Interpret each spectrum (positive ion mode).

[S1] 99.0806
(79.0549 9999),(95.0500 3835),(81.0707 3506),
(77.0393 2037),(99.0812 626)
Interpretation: Ion C6H11O+, likely [M+H]+ of C6H10O; structure open. RT 6.8 min.

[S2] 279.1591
(149.0235 9999) [C8H5O3+ (C8H18O lost)],(180.7779 502),(184.0894 495),
(79.0201 493),(219.0579 480)
Interpretation: Ion C16H23O4+, likely [M+H]+ of C16H22O4; structure open. RT 6.8 min.
Ranked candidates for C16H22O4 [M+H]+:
  30% Diisobutyl phthalate, CC(C)COC(=O)c1ccccc1C(=O)OCC(C)C
  6% Dibutyl phthalate, CCCCOC(=O)c1ccccc1C(=O)OCCCC
  5% Octyl hydrogen phthalate, CCCCCCCCOC(=O)c1ccccc1C(=O)O
  59% not listed

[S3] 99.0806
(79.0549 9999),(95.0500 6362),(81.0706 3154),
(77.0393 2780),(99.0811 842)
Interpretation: Ion C6H11O+, likely [M+H]+ of C6H10O; structure open. RT 6.8 min.

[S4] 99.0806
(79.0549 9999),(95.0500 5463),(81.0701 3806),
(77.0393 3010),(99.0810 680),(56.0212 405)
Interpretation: Ion C6H11O+, likely [M+H]+ of C6H10O; structure open. RT 6.9 min.

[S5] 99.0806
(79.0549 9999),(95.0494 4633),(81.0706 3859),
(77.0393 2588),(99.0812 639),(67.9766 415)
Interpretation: Ion C6H11O+, likely [M+H]+ of C6H10O; structure open. RT 6.9 min.

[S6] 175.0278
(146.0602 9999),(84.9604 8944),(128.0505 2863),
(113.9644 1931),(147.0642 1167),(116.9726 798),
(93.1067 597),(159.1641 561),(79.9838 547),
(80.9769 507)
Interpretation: Likely inorganic or metal-containing ion. This scan alone may not settle the call. RT 7.0 min.

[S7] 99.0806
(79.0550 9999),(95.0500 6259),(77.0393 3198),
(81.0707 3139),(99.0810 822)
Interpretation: Ion C6H11O+, likely [M+H]+ of C6H10O; structure open. RT 7.0 min.

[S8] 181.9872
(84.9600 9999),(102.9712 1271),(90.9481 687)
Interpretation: Likely inorganic or metal-containing ion. This scan alone may not settle the call. RT 7.0 min.

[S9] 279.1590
(149.0235 9999) [C8H5O3+ (C8H18O lost)],(158.9283 565),(219.0580 529),
(221.8209 524),(142.9855 503),(97.1009 491) [C7H13+ (C9H10O4 lost)],
(92.0542 470),(134.1697 447)
Interpretation: Ion C16H23O4+, likely [M+H]+ of C16H22O4; structure open. Class: Benzene and substituted derivatives. RT 7.0 min.
Ranked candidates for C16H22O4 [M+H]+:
  30% Dibutyl phthalate, CCCCOC(=O)c1ccccc1C(=O)OCCCC
  8% Diisobutyl phthalate, CC(C)COC(=O)c1ccccc1C(=O)OCC(C)C
  62% not listed

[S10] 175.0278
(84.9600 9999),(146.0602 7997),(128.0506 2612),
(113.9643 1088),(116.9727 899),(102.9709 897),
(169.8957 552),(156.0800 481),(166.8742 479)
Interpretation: Likely inorganic or metal-containing ion. This scan alone may not settle the call. RT 7.1 min.

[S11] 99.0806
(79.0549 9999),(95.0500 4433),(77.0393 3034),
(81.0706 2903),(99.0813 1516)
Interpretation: Ion C6H11O+, likely [M+H]+ of C6H10O; structure open. RT 7.1 min.

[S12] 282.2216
(282.2220 9999) [C20H28N+ (precursor)],(134.0965 4538) [C9H12N+ (C11H16 lost)],(211.1368 805) [C15H17N+•],
(54.0796 603),(111.1385 512)
Interpretation: Ion C20H28N+, likely [M+H]+ of C20H27N; structure open. RT 7.1 min.

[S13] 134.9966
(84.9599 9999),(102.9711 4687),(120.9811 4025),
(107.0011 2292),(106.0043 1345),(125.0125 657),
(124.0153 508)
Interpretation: Likely metal adduct ion. RT 7.1 min.

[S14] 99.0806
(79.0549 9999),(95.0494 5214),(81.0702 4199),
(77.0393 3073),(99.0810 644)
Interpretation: Ion C6H11O+, likely [M+H]+ of C6H10O; structure open. RT 7.1 min.

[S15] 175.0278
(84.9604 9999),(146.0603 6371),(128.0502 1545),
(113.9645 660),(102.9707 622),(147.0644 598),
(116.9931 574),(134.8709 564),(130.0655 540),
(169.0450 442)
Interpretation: Likely inorganic or metal-containing ion. This scan alone may not settle the call. RT 7.1 min.

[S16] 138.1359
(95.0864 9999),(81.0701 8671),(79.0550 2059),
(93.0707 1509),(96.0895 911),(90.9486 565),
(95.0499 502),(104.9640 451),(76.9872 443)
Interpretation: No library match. Formula: undetermined. RT 7.2 min.

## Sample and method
Instrument: Thermo Fusion
Run type: standard
Material: metabolite standards
Project: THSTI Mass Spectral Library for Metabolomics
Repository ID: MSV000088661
